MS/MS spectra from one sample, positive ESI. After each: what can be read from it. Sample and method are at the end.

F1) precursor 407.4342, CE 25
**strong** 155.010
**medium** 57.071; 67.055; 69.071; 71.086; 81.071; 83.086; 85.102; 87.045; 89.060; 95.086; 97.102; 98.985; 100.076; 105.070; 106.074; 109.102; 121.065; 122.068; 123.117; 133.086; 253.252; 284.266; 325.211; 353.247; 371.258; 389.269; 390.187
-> By mass alone: 109.102 C8H13+, 105.070 C8H9+, 100.076 C5H10NO+, 97.102 C7H13+, 95.086 C7H11+, 89.060 C4H9O2+, 87.045 C4H7O2+, 85.102 C6H13+, 83.086 C6H11+, 81.071 C6H9+, 71.086 C5H11+, 69.071 C5H9+, 67.055 C5H7+. No formula scored well. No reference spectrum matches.

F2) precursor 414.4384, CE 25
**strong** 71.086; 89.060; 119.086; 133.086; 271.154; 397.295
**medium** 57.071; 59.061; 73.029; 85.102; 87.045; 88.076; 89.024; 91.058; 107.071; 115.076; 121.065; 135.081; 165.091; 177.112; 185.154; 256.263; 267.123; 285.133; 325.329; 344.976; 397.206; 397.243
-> By mass alone: 107.071 C4H11O3+, 89.060 C4H9O2+, 89.024 C3H5O3+, 88.076 C4H10NO+, 87.045 C4H7O2+, 85.102 C6H13+, 73.029 C3H5O2+, 71.086 C5H11+, 59.061 C2H7N2+. No formula scored well. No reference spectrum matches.

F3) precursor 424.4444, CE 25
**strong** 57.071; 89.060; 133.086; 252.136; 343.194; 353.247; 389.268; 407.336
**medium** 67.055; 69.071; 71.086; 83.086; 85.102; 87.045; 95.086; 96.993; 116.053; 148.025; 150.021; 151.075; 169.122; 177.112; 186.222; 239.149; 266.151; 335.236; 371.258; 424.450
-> By mass alone: 95.086 C7H11+, 89.060 C4H9O2+, 87.045 C4H7O2+, 85.102 C6H13+, 83.086 C6H11+, 71.086 C5H11+, 69.071 C5H9+, 67.055 C5H7+. No formula scored well. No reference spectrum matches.

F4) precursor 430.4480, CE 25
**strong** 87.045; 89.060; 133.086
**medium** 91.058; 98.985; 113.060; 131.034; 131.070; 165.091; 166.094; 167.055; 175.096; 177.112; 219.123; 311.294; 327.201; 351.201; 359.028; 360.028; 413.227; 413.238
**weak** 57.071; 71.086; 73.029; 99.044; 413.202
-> By mass alone: 89.060 C4H9O2+, 87.045 C4H7O2+. No formula scored well. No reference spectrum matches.

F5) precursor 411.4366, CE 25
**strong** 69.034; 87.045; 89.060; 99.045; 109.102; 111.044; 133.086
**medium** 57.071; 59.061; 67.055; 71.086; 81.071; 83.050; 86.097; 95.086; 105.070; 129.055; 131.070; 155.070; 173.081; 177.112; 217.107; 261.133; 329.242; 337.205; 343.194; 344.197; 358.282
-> By mass alone: 111.044 C6H7O2+, 109.102 C8H13+, 105.070 C8H9+, 99.045 C5H7O2+, 95.086 C7H11+, 89.060 C4H9O2+, 87.045 C4H7O2+, 86.097 C5H12N+, 83.050 C5H7O+, 81.071 C6H9+, 71.086 C5H11+, 69.034 C4H5O+, 67.055 C5H7+, 59.061 C2H7N2+. No formula scored well. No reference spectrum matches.

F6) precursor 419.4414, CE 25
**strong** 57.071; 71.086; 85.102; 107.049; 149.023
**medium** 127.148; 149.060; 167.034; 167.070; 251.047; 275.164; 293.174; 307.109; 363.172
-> By mass alone: 107.049 C7H7O+, 85.102 C6H13+, 71.086 C5H11+, 57.071 C4H9+. No formula scored well. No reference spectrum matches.

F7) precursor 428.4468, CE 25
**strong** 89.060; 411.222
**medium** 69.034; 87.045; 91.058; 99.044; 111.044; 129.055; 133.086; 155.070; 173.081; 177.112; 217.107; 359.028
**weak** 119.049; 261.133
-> By mass alone: 111.044 C6H7O2+, 99.044 C5H7O2+, 89.060 C4H9O2+, 87.045 C4H7O2+, 69.034 C4H5O+. No formula scored well. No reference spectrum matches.

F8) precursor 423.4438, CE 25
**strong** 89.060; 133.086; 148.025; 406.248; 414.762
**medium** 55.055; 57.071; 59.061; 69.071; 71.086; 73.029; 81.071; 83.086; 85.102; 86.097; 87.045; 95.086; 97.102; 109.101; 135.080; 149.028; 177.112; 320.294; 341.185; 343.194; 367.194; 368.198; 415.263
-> By mass alone: 97.102 C7H13+, 95.086 C7H11+, 89.060 C4H9O2+, 87.045 C4H7O2+, 86.097 C5H12N+, 85.102 C6H13+, 83.086 C6H11+, 81.071 C6H9+, 73.029 C3H5O2+, 71.086 C5H11+, 69.071 C5H9+, 59.061 C2H7N2+. No formula scored well. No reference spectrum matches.

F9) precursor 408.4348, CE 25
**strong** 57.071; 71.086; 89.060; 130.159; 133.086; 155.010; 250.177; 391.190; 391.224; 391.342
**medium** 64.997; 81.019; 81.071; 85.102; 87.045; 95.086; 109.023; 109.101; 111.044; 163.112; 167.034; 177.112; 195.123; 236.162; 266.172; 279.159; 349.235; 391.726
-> By mass alone: 111.044 C6H7O2+, 109.101 C8H13+, 95.086 C7H11+, 89.060 C4H9O2+, 87.045 C4H7O2+, 85.102 C6H13+, 81.071 C6H9+, 71.086 C5H11+. No formula scored well. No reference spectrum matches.

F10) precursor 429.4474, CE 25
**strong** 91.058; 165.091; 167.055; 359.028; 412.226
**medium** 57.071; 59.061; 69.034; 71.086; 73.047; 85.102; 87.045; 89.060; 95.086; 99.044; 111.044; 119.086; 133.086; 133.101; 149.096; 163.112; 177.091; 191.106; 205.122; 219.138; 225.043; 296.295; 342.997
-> By mass alone: 111.044 C6H7O2+, 99.044 C5H7O2+, 95.086 C7H11+, 89.060 C4H9O2+, 87.045 C4H7O2+, 85.102 C6H13+, 71.086 C5H11+, 69.034 C4H5O+, 59.061 C2H7N2+, 57.071 C4H9+. No formula scored well. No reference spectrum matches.

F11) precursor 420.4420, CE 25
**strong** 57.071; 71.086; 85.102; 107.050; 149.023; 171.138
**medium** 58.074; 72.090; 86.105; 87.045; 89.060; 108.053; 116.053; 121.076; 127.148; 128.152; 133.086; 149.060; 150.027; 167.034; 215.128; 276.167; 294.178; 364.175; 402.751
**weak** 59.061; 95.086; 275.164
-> By mass alone: 107.050 C7H7O+, 89.060 C4H9O2+, 87.045 C4H7O2+, 85.102 C6H13+, 71.086 C5H11+. No formula scored well. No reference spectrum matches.

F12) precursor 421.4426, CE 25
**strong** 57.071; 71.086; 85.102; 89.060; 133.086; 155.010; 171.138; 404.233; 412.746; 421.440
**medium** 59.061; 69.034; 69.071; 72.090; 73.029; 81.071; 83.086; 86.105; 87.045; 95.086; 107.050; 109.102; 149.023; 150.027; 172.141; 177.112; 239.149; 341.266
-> By mass alone: 109.102 C8H13+, 107.050 C7H7O+, 95.086 C7H11+, 89.060 C4H9O2+, 87.045 C4H7O2+, 85.102 C6H13+, 83.086 C6H11+, 81.071 C6H9+, 73.029 C3H5O2+, 71.086 C5H11+, 69.071 C5H9+, 69.034 C4H5O+. No formula scored well. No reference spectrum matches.

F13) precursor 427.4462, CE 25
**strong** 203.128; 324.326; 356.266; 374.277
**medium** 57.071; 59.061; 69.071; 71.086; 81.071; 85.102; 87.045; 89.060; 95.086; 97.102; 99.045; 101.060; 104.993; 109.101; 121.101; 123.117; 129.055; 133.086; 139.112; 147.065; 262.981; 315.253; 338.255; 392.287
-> By mass alone: 109.101 C8H13+, 101.060 C5H9O2+, 99.045 C5H7O2+, 97.102 C7H13+, 95.086 C7H11+, 89.060 C4H9O2+, 87.045 C4H7O2+, 85.102 C6H13+, 81.071 C6H9+, 71.086 C5H11+, 69.071 C5H9+, 59.061 C2H7N2+, 57.071 C4H9+. No formula scored well. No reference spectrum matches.

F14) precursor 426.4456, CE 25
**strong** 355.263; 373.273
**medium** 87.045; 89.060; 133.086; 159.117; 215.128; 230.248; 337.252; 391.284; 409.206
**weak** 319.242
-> By mass alone: 89.060 C4H9O2+, 87.045 C4H7O2+. No formula scored well. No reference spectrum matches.

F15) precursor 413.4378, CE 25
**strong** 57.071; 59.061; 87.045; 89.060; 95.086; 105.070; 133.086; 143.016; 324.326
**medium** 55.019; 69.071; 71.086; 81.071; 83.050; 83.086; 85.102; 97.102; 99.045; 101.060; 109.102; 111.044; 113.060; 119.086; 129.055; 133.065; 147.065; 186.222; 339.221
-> By mass alone: 113.060 C6H9O2+, 111.044 C6H7O2+, 109.102 C8H13+, 105.070 C8H9+, 101.060 C5H9O2+, 99.045 C5H7O2+, 97.102 C7H13+, 95.086 C7H11+, 89.060 C4H9O2+, 87.045 C4H7O2+, 85.102 C6H13+, 83.086 C6H11+, 83.050 C5H7O+, 81.071 C6H9+, 71.086 C5H11+, 69.071 C5H9+, 59.061 C2H7N2+. No formula scored well. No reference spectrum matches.

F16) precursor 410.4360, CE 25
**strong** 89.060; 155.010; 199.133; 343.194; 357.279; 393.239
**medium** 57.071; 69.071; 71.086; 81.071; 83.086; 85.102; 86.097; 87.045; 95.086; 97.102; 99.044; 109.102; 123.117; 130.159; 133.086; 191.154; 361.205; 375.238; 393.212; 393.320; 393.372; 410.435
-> By mass alone: 109.102 C8H13+, 99.044 C5H7O2+, 97.102 C7H13+, 95.086 C7H11+, 89.060 C4H9O2+, 87.045 C4H7O2+, 86.097 C5H12N+, 85.102 C6H13+, 83.086 C6H11+, 81.071 C6H9+, 71.086 C5H11+, 69.071 C5H9+, 57.071 C4H9+. No formula scored well. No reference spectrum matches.

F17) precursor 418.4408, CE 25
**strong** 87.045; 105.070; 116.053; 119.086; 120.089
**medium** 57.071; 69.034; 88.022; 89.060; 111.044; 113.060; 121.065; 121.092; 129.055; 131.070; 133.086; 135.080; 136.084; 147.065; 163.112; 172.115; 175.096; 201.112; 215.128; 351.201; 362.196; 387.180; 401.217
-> By mass alone: 111.044 C6H7O2+, 105.070 C8H9+, 89.060 C4H9O2+, 87.045 C4H7O2+, 69.034 C4H5O+, 57.071 C4H9+. No formula scored well. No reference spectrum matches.

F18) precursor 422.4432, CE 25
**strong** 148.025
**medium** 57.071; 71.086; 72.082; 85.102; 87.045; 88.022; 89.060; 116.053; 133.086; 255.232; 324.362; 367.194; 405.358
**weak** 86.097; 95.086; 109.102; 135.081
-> By mass alone: 89.060 C4H9O2+, 87.045 C4H7O2+, 85.102 C6H13+, 72.082 C4H10N+, 71.086 C5H11+. No formula scored well. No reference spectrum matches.

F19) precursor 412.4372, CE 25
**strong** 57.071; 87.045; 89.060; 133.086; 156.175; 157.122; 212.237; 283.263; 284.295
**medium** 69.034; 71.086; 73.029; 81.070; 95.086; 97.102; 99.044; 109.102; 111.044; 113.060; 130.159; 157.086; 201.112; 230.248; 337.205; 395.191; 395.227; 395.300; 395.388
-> By mass alone: 111.044 C6H7O2+, 109.102 C8H13+, 99.044 C5H7O2+, 97.102 C7H13+, 95.086 C7H11+, 89.060 C4H9O2+, 87.045 C4H7O2+, 81.070 C6H9+, 73.029 C3H5O2+, 71.086 C5H11+, 69.034 C4H5O+. No formula scored well. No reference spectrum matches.

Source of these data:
Source: Mus musculus
Mass spectrometer: Thermo Q Exactive Plus Orbitrap
Treatment: 500 nm polystyrene microplastic
Material: liver
Time: 12 weeks
Dose: 100 mg/kg body weight weekly
Sample: chromatography: None (Direct infusion); sample source: Liver
Project: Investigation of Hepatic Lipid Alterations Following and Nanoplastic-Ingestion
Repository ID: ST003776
